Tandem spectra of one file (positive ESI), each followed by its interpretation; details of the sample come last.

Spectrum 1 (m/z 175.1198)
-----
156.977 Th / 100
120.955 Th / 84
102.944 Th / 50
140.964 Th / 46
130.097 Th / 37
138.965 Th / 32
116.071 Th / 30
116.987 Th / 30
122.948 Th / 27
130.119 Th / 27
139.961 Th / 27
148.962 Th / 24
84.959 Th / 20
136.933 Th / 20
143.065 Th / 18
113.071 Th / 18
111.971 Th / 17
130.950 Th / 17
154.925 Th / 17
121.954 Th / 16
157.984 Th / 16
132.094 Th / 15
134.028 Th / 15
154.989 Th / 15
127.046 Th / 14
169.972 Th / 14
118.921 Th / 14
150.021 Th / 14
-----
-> Low-mass fragments fit 130.097 C5H12N3O+, 113.071 C5H9N2O+. No formula scored well. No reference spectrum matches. Observed at 0.3 min.

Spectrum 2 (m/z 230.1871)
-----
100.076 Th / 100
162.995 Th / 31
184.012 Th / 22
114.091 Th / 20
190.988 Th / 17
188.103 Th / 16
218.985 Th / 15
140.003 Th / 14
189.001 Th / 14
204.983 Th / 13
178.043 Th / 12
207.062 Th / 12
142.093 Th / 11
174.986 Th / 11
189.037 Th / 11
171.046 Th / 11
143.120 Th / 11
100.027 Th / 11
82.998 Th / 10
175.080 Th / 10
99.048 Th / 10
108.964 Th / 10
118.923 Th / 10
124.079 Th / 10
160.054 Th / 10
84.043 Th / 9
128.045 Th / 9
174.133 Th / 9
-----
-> Low-mass fragments fit 114.091 C6H12NO+, 100.076 C5H10NO+. No formula scored well. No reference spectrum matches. Observed at 0.3 min.

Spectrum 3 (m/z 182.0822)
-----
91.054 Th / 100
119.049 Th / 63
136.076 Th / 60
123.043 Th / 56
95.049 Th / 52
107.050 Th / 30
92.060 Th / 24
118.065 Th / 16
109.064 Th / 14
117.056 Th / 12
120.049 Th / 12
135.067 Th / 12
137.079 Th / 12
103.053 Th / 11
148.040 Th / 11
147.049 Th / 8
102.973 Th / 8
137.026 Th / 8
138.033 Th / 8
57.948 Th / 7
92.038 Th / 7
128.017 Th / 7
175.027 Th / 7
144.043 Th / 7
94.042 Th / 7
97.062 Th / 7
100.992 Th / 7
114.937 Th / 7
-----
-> Neutral losses: CH2O2 to 136.076, C2H5NO2 to 107.050. Low-mass fragments fit 136.076 C8H10NO+, 118.065 C8H8N+, 91.054 C7H7+. Possible markers: 136.076 (tyrosine immonium), 91.054 (benzyl or tropylium). No formula scored well. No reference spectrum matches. Observed at 0.4 min.

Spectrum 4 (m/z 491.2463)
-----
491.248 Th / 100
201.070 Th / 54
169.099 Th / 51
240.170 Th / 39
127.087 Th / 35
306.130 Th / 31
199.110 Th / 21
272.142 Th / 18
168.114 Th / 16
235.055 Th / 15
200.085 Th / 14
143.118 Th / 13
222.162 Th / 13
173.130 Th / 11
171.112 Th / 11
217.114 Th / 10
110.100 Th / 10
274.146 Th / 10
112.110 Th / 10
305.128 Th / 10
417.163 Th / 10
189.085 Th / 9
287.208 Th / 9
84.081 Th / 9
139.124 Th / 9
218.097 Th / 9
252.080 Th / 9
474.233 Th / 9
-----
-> Low-mass fragments fit 84.081 C5H10N+. Possible markers: 84.081 (lysine or pipecolate immonium). No formula scored well. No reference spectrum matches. Observed at 0.6 min.

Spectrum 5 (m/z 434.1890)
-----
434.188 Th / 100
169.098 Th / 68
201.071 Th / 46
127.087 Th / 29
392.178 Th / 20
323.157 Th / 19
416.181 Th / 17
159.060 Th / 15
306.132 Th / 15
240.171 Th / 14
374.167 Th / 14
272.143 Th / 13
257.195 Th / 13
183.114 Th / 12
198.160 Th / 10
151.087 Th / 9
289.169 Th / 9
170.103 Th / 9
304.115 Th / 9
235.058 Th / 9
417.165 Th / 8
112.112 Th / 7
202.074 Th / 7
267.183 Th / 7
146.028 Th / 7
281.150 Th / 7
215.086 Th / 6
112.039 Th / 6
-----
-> Likely formula C17H31N5O4S2 ([M+H]+, ion C17H32N5O4S2+). Estimated probability 0.83. Observed at 0.7 min.
Peaks: 112.039: C5H6NO2+; 112.112: C7H14N+; 127.087: C6H11N2O+; 146.028: C5H8NO2S+; 151.087: C8H11N2O+; 169.098: C8H13N2O2+; 198.160: C10H20N3O+; 240.171: C12H22N3O2+; 267.183: C15H25NO3+•; 272.143: C12H22N3O2S+; 281.150: C14H21N2O4+; 289.169: C12H25N4O2S+; 304.115: C12H22N3O2S2+; 323.157: C12H27N4O2S2+; 374.167: C15H28N5O2S2+ (loss of C2H4O2); 392.178: C15H30N5O3S2+ (loss of C2H2O); 416.181: C17H30N5O3S2+ (loss of H2O); 434.188: C17H32N5O4S2+ (precursor)

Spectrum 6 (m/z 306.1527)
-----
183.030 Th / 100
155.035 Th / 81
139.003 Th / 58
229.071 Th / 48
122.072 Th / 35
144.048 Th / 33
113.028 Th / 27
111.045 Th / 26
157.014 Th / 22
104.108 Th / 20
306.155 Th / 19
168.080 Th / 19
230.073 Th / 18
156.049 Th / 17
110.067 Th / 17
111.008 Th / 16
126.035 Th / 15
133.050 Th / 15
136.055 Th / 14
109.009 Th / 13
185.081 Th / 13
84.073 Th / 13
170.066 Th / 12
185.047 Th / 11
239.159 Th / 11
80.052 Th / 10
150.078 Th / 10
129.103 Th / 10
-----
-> Best ion formula, uncertain: C13H24NO7+. This scan alone may not settle the call. Observed at 0.7 min.

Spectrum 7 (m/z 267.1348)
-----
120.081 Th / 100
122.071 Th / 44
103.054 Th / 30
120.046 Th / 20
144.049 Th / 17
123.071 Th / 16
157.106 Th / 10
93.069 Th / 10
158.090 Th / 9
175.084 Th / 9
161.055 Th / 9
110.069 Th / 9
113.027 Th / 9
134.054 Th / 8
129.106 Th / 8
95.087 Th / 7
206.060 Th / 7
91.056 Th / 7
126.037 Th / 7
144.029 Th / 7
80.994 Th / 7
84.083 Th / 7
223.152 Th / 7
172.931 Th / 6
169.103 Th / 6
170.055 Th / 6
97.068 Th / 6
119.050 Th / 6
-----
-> Low-mass fragments fit 122.071 C6H8N3+, 120.081 C8H10N+, 103.054 C8H7+. Possible markers: 120.081 (phenylalanine immonium). No formula scored well. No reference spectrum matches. Observed at 0.7 min.

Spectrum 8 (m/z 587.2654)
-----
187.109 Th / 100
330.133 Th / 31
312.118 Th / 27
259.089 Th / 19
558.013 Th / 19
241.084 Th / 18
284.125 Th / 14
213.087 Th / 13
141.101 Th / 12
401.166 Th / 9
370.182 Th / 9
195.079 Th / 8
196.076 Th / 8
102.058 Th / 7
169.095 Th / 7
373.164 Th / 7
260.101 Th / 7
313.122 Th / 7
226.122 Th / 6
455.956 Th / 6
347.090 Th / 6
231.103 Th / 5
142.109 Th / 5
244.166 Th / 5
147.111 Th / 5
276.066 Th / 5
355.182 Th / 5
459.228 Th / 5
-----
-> Likely formula C24H38N6O11 ([M+H]+, ion C24H39N6O11+). This scan alone may not settle the call. Estimated probability 0.85. Observed at 0.8 min.
Possible structures for C24H38N6O11 [M+H]+ (probability): CC(NC(=O)C1CCCN1C(=O)C(C)NC(=O)C(C)NC(=O)C(CCC(=O)O)NC(=O)C(N)CCC(=O)O)C(=O)O (in silico) (16%); something else (84%)
Peaks: 142.109: C5H12N5+; 187.109: C8H15N2O3+; 196.076: C13H10NO+; 213.087: C9H13N2O4+; 231.103: C14H15O3+; 241.084: C11H9N6O+; 244.166: C11H22N3O3+; 259.089: C5H15N4O8+; 276.066: C17H10NO3+; 284.125: C12H18N3O5+; 312.118: C11H16N6O5+•; 330.133: C16H18N4O4+•; 355.182: C12H27N4O8+; 370.182: C13H28N3O9+; 401.166: C16H25N4O8+

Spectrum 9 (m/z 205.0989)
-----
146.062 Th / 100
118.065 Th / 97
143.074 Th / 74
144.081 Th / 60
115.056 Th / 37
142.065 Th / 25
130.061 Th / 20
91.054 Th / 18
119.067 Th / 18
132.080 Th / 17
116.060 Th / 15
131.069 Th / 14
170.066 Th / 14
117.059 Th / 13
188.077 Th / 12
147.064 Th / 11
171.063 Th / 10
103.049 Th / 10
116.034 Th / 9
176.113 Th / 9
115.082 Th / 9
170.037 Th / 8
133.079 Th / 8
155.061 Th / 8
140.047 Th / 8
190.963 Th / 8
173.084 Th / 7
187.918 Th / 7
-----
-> Likely formula C11H12N2O2 ([M+H]+, ion C11H13N2O2+). Observed at 1.3 min.

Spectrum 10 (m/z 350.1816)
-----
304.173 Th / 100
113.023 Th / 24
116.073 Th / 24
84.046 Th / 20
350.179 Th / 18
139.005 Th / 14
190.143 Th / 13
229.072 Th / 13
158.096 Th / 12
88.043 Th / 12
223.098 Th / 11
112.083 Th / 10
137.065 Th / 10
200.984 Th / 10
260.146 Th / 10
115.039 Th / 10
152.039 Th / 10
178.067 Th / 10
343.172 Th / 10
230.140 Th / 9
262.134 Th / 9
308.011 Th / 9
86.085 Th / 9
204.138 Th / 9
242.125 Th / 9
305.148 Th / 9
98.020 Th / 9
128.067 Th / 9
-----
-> Low-mass fragments fit 115.039 C5H7O3+, 113.023 C5H5O3+. No formula scored well. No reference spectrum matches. Observed at 1.4 min.

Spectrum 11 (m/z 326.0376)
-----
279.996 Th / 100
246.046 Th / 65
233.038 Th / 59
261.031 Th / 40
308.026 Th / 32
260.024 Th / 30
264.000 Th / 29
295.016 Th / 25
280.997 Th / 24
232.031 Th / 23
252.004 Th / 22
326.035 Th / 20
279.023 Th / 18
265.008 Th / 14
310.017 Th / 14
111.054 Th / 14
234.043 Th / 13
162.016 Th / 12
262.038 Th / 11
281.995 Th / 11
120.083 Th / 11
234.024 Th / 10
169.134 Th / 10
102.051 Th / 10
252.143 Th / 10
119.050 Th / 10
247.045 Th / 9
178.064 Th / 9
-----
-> [M+H]+ of C11H11N5O3S2, probably Urothion, CSc1c(C(O)CO)sc2nc3nc(N)[nH]c(=O)c3nc12. Estimated probability 0.73. Observed at 1.6 min.
Possible structures for C11H11N5O3S2 [M+H]+ (probability): Urothion, CSc1c(C(O)CO)sc2nc3nc(N)[nH]c(=O)c3nc12 (73%); something else (27%)
Peaks: 162.016: C4H8N3S2+; 246.046: C10H8N5OS+ (loss of CH4O2S); 260.024: C10H6N5O2S+ (loss of CH6OS); 261.031: C10H7N5O2S+•; 279.996: C9H6N5O2S2+ (loss of C2H6O); 326.035: C11H12N5O3S2+ (precursor)

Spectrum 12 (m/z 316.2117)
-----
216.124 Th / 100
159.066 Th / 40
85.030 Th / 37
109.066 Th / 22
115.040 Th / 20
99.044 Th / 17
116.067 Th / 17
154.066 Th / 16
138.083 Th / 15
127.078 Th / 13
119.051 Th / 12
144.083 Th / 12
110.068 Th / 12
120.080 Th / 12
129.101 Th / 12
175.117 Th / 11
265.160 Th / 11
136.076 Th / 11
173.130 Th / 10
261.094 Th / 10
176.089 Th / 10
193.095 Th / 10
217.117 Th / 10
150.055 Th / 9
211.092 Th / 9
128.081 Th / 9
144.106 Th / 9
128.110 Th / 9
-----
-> Likely formula C16H29NO5 ([M+H]+, ion C16H30NO5+). Estimated probability 0.76. Observed at 1.7 min.
Possible structures for C16H29NO5 [M+H]+ (probability): COC(=O)CCC(=O)OCCN1C(C)(C)CC(O)CC1(C)C (44%); something else (56%)
Peaks: 99.044: C5H7O2+; 109.066: C7H9O+; 115.040: C5H7O3+; 120.080: C8H10N+; 136.076: C8H10NO+; 150.055: C8H8NO2+; 154.066: C11H8N+; 216.124: C10H18NO4+

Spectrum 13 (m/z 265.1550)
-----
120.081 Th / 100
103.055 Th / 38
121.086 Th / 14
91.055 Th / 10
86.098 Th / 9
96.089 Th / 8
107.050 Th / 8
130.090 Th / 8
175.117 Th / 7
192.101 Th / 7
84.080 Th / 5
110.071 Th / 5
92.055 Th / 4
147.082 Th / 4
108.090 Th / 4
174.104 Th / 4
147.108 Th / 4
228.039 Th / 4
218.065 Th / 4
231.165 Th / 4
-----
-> Likely formula C14H20N2O3 ([M+H]+, ion C14H21N2O3+). Estimated probability 0.79. Observed at 1.7 min.
Peaks: 84.080: C5H10N+; 103.055: C8H7+; 107.050: C7H7O+; 120.081: C8H10N+

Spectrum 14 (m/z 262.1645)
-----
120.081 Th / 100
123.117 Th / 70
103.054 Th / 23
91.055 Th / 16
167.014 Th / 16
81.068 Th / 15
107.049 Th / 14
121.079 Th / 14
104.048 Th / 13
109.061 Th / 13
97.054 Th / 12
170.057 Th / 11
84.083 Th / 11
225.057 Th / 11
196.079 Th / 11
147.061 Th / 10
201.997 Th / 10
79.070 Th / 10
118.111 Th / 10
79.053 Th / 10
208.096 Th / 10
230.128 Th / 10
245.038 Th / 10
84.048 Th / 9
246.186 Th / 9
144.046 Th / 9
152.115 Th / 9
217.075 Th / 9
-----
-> Best ion formula, uncertain: C12H24NO5+. Estimated probability 0.83. Observed at 1.7 min.
Peaks: 91.055: C7H7+; 103.054: C8H7+; 107.049: C7H7O+; 120.081: C8H10N+; 123.117: C9H15+

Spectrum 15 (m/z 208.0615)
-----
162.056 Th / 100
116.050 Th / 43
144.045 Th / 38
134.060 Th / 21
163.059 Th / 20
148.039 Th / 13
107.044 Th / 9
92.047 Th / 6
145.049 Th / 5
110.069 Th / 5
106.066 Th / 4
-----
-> Neutral losses: CH2O2 to 162.056, CH2O2 + H2O to 144.045. Low-mass fragments fit 116.050 C8H6N+. No formula scored well. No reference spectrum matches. Observed at 1.8 min.

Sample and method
Source: Mus musculus
Instrument: impact
Study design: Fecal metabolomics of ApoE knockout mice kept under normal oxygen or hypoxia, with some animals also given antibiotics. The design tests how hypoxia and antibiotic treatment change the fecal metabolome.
Material: feces
Genotype: ApoE knockout
Title: ApoE-Knockout Mice Hypoxia Antibiotics
